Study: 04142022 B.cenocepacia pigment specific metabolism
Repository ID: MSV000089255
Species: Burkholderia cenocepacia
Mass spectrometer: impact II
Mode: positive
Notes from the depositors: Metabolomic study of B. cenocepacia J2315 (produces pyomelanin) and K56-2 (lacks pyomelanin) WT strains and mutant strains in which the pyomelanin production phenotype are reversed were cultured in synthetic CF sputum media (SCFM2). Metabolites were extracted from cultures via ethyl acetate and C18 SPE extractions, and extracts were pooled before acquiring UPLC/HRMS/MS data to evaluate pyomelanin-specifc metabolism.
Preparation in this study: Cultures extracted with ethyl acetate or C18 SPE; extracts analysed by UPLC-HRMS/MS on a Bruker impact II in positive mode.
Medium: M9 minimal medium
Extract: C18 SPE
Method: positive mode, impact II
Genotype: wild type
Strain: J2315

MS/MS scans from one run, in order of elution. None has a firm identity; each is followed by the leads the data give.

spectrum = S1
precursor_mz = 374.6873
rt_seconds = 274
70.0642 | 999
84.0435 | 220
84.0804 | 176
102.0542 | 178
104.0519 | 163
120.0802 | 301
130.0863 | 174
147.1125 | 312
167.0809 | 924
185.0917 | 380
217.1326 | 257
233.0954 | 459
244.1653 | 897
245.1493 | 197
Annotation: Low-mass fragments fit 167.0809 C8H11N2O2+, 147.1125 C6H15N2O2+, 130.0863 C6H12NO2+, 120.0802 C8H10N+, 102.0542 C4H8NO2+, 84.0804 C5H10N+, 84.0435 C4H6NO+, 70.0642 C4H8N+. Often a marker: 120.0802 (phenylalanine immonium), 84.0804 (lysine or pipecolate immonium), 84.0435 (glutamate or glutamine fragment); isomers are possible. No confident formula. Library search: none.

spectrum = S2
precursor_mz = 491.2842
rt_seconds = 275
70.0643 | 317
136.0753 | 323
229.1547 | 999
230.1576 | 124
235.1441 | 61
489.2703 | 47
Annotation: Ion C25H39N4O6+, likely [M+H]+ of C25H38N4O6; structure open.

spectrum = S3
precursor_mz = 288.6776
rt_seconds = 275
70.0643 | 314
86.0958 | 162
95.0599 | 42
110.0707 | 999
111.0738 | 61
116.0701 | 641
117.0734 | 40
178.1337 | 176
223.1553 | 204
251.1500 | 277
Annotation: Low-mass fragments fit 86.0958 C5H12N+, 70.0643 C4H8N+. Often a marker: 86.0958 (leucine or isoleucine immonium), 70.0643 (proline immonium); isomers are possible. No confident formula. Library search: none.

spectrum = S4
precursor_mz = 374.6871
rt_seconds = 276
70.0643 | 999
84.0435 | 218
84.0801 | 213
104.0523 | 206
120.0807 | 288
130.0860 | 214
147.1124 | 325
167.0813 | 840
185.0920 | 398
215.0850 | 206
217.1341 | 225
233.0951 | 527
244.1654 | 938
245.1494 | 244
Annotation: Low-mass fragments fit 147.1124 C6H15N2O2+, 130.0860 C6H12NO2+, 120.0807 C8H10N+, 84.0801 C5H10N+, 84.0435 C4H6NO+, 70.0643 C4H8N+. Often a marker: 120.0807 (phenylalanine immonium), 84.0801 (lysine or pipecolate immonium), 84.0435 (glutamate or glutamine fragment); isomers are possible. No confident formula. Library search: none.

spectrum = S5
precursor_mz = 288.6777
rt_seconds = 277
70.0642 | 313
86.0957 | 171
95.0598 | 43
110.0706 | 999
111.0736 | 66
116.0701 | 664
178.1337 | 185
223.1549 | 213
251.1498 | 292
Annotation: Low-mass fragments fit 86.0957 C5H12N+, 70.0642 C4H8N+. Often a marker: 86.0957 (leucine or isoleucine immonium), 70.0642 (proline immonium); isomers are possible. No confident formula. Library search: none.

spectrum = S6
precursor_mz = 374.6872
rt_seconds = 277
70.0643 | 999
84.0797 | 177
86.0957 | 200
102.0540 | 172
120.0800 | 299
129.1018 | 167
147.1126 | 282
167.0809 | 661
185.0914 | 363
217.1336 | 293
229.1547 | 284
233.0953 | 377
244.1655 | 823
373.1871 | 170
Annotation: Low-mass fragments fit 167.0809 C8H11N2O2+, 147.1126 C6H15N2O2+, 129.1018 C6H13N2O+, 120.0800 C8H10N+, 102.0540 C4H8NO2+, 86.0957 C5H12N+, 70.0643 C4H8N+. Often a marker: 120.0800 (phenylalanine immonium), 86.0957 (leucine or isoleucine immonium), 70.0643 (proline immonium); isomers are possible. No confident formula. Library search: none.

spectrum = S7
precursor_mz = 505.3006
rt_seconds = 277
70.0644 | 266 C4H8N+
86.0957 | 86 C5H12N+
136.0753 | 218 C8H10NO+
229.1544 | 999 C11H21N2O3+
230.1575 | 106
Annotation: [M+H]+ of C26H40N4O6; a weak lead is CCC(C)C(NC(=O)C1CCCN1C(=O)C(NC(=O)C(N)Cc1ccc(O)cc1)C(C)CC)C(=O)O or something close to it. (p = 0.53)

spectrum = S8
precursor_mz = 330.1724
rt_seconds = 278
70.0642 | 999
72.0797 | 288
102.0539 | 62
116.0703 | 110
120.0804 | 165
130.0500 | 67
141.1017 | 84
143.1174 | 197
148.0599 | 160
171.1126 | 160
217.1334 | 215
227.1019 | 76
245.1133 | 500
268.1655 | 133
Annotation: Low-mass fragments fit 148.0599 C5H10NO4+, 143.1174 C7H15N2O+, 141.1017 C7H13N2O+, 120.0804 C8H10N+, 116.0703 C5H10NO2+, 102.0539 C4H8NO2+, 70.0642 C4H8N+. Often a marker: 120.0804 (phenylalanine immonium), 70.0642 (proline immonium); isomers are possible. No confident formula. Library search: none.

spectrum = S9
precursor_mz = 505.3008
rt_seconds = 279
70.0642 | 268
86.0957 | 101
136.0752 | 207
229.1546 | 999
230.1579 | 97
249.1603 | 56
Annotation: Composition C26H41N4O6+; not identified further.

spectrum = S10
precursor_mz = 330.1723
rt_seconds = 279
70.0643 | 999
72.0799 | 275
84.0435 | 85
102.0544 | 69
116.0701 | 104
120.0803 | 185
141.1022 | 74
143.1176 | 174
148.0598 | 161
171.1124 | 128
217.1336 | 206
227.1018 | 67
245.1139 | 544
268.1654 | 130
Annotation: Low-mass fragments fit 148.0598 C5H10NO4+, 120.0803 C8H10N+, 116.0701 C5H10NO2+, 102.0544 C4H8NO2+, 84.0435 C4H6NO+, 72.0799 C4H10N+, 70.0643 C4H8N+. Often a marker: 120.0803 (phenylalanine immonium), 70.0643 (proline immonium); isomers are possible. No confident formula. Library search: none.

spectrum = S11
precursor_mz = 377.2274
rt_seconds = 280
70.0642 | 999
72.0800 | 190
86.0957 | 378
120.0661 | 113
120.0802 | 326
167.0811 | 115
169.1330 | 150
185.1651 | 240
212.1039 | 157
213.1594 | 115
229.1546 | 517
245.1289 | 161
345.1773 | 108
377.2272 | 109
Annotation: Low-mass fragments fit 169.1330 C9H17N2O+, 167.0811 C8H11N2O2+, 120.0802 C8H10N+, 86.0957 C5H12N+, 72.0800 C4H10N+, 70.0642 C4H8N+. Often a marker: 120.0802 (phenylalanine immonium), 86.0957 (leucine or isoleucine immonium), 70.0642 (proline immonium); isomers are possible. No confident formula. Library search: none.

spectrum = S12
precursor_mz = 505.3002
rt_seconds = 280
70.0643 | 270 C4H8N+
86.0960 | 88 C5H12N+
136.0754 | 228 C8H10NO+
229.1545 | 999 C11H21N2O3+
230.1582 | 96
249.1598 | 47
Annotation: [M+H]+ of C26H40N4O6; a weak lead is CCC(C)C(NC(=O)C1CCCN1C(=O)C(NC(=O)C(N)Cc1ccc(O)cc1)C(C)CC)C(=O)O or something close to it. (p = 0.53)

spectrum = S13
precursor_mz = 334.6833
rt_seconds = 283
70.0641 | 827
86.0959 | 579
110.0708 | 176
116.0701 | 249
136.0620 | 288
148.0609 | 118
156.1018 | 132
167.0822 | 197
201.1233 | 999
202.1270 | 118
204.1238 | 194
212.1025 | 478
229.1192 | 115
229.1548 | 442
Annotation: Low-mass fragments fit 116.0701 C5H10NO2+, 110.0708 C5H8N3+, 86.0959 C5H12N+. Often a marker: 110.0708 (histidine immonium), 86.0959 (leucine or isoleucine immonium); isomers are possible. No confident formula. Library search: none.

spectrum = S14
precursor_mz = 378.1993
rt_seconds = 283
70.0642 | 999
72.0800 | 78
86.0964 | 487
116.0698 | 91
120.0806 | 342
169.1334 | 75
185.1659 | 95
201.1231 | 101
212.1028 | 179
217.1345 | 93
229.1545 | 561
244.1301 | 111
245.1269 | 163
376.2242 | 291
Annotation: Low-mass fragments fit 120.0806 C8H10N+, 116.0698 C5H10NO2+, 86.0964 C5H12N+, 72.0800 C4H10N+, 70.0642 C4H8N+. Often a marker: 120.0806 (phenylalanine immonium), 86.0964 (leucine or isoleucine immonium), 70.0642 (proline immonium); isomers are possible. No confident formula. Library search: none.

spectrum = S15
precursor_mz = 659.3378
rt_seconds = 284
70.0641 | 290 C4H8N+
169.0969 | 48 C8H13N2O2+
171.1124 | 56 C8H15N2O2+
217.1332 | 283 C13H17N2O+
245.1131 | 999 C11H13N6O+
246.1165 | 112
268.1654 | 44
415.2335 | 77
489.2340 | 229
490.2368 | 57
659.3392 | 499 C32H47N6O9+ (precursor)
Annotation: [M+H]+ of C32H46N6O9; probably CC(NC(=O)C(N)C(C)C)C(=O)N1CCCC1C(=O)NC(Cc1ccccc1)C(=O)N1CCCC1C(=O)NC(CCC(=O)O)C(=O)O or a near isomer. Class: Carboxylic acids and derivatives. (p = 0.72).
Structure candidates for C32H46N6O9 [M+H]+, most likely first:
- CC(NC(=O)C(N)C(C)C)C(=O)N1CCCC1C(=O)NC(Cc1ccccc1)C(=O)N1CCCC1C(=O)NC(CCC(=O)O)C(=O)O: 72%
- none of these: 28%
